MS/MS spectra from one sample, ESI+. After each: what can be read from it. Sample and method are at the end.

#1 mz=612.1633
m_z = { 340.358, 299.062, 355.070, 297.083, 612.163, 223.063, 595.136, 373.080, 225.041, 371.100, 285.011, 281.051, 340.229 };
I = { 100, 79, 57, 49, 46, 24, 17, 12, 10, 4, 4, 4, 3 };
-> Likely siloxane background ion. Elutes at 5.3 min.

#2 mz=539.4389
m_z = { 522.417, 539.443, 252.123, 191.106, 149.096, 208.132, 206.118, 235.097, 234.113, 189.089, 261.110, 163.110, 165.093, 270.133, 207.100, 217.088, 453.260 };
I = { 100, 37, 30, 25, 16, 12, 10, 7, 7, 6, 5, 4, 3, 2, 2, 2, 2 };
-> Peaks explained: 522.417 C31H56NO5+, 252.123 C13H18NO4+, 191.106 C12H15O2+, 149.096 C10H13O+. Ion formula probably C31H59N2O5+. Elutes at 4.9 min.

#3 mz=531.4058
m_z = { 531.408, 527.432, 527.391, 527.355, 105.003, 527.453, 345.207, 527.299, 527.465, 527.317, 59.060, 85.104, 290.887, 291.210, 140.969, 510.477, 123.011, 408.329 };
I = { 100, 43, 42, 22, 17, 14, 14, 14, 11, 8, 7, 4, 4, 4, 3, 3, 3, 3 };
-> Composition C33H55O5+; not identified further. A better scan would help confirm this. Some main peaks are unassigned, so the spectrum may be mixed. Elutes at 5.7 min.

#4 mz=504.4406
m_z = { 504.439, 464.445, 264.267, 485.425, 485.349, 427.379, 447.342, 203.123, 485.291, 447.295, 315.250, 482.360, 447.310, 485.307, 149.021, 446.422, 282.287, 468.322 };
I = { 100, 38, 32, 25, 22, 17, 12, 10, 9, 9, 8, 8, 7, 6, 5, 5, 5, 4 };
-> A weak lead: Cer 30:1;O2, C30H59NO3, [M+Na]+. Elutes at 5.5 min.

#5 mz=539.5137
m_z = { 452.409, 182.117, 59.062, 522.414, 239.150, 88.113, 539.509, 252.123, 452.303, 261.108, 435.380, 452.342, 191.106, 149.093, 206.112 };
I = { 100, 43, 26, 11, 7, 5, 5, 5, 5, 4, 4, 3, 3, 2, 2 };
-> Formula candidates: C33H67N2O3+, score 0.40. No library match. Elutes at 5.6 min.

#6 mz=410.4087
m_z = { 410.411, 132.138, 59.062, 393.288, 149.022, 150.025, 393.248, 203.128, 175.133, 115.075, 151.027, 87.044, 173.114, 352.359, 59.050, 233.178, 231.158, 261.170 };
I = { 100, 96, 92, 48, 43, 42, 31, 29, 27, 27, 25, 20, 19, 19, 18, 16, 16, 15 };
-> By mass alone: 132.138 C7H18NO+, 87.044 C4H7O2+. No confident formula. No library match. Elutes at 5.1 min.

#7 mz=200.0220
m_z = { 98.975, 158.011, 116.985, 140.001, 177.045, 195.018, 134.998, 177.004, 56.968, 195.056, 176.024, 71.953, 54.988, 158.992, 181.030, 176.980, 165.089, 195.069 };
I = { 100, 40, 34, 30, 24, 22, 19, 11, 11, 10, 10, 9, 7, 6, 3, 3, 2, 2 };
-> Reads as calcium adduct ion (CaC6H10NO4+). Elutes at 5.0 min.

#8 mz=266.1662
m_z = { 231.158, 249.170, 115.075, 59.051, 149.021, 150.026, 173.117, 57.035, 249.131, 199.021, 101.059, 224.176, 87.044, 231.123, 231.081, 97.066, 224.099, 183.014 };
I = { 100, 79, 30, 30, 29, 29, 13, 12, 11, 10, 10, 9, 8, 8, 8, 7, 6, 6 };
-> No confident formula. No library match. Elutes at 4.8 min.

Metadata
Source: Mus musculus
Sample metadata: method: QTOF positive mode; run type: standard; material: lipid standards
Title: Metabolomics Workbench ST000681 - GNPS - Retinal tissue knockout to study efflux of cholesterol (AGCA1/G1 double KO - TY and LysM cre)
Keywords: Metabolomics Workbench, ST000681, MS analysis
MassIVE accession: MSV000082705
